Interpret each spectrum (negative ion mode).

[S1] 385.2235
{"x": [109.0656, 112.9853, 115.0398, 129.0915, 187.1123, 255.1236, 267.1236, 321.0854, 367.2119, 385.2227], "i": [24, 38, 15, 8, 9, 10, 30, 10, 15, 100], "ann": ["C7H9O-", "", "C5H7O3-", "C7H13O2-", "C13H15O-", "C13H19O5-", "C14H19O5-", "", "C20H31O6-", "C20H33O7- (precursor)"]}
What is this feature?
C20H33O7-; most likely C20H34O7 as [M-H]-. No structure assigned. (p = 0.77). Energy setting: 20.
Candidates for C20H34O7 [M-H]-, with the chance of each: Rhodojaponin VI, CC1(O)CC23CC(O)C4(O)C(C(O)C(O)C4(C)C)C(C)(O)C2CCC1C3O: 0.08; CCCCCC(O)C=CC1C(O)CC(O)C1CC(=O)C(O)CCCC(=O)O: 0.08; CCCCCC(O)C=CC1C(O)CC(=O)C1CC(O)C(O)CCCC(=O)O: 0.08; CCCCCC(=O)C(O)C(O)C1C(O)CC(O)C1CC=CCCCC(=O)O: 0.03; not listed: 0.73

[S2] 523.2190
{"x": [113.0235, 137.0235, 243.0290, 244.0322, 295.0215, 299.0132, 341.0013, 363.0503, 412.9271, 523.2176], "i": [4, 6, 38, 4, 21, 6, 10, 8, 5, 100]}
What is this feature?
Best ion formula, uncertain: C26H35O11-. Energy setting: 25.

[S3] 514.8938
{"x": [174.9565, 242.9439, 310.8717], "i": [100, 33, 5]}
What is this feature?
Best ion formula, uncertain: C19H10BrCl2O8-. Energy setting: 30.

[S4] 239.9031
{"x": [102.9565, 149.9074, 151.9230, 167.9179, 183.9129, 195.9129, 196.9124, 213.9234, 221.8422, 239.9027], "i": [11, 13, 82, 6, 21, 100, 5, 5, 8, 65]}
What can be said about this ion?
Reads as inorganic or metal-containing ion. (p = 0.80). Energy setting: 10.

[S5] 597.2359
{"x": [241.0979, 255.1137, 256.1214, 257.1292, 297.1242, 300.1113, 301.1189, 302.1223, 381.1451, 597.2350], "i": [13, 100, 64, 28, 18, 81, 84, 8, 25, 29], "ann": ["C14H13N2O2-", "C15H15N2O2-", "C15H16N2O2-•", "C15H17N2O2-", "C17H17N2O3-", "C16H16N2O4-•", "C16H17N2O4-", "", "C21H21N2O5-", "C33H33N4O7- (precursor)"]}
Annotation?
C33H33N4O7-; most likely C33H34N4O7 as [M-H]-. No structure assigned. (p = 0.86). Energy setting: 20.

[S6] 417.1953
{"x": [115.0396, 205.0536, 225.0580, 243.0685, 348.9398, 370.9212, 381.1728, 399.1838, 400.1866, 417.1939], "i": [6, 8, 4, 2, 10, 3, 4, 29, 5, 100], "ann": ["C5H7O3-", "C8H13O4S-", "C11H13O3S-", "C11H15O4S-", "", "", "C20H29O5S-", "C20H31O6S-", "", "C20H33O7S- (precursor)"]}
Which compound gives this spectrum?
C20H33O7S-; most likely C20H34O7S as [M-H]-. No structure assigned. (p = 0.74). Energy setting: 10.

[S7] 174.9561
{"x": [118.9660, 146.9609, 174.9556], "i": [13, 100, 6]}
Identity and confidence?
Reads as calcium adduct ion (CaC3H3O6-). (p = 0.89). Energy setting: 20.

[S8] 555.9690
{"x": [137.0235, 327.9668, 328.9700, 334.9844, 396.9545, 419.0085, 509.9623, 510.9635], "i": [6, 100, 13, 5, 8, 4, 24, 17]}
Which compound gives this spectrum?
Reads as inorganic or metal-containing ion. (p = 0.80). Energy setting: 20.

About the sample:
Organism listed for the study: Homo sapiens
Project: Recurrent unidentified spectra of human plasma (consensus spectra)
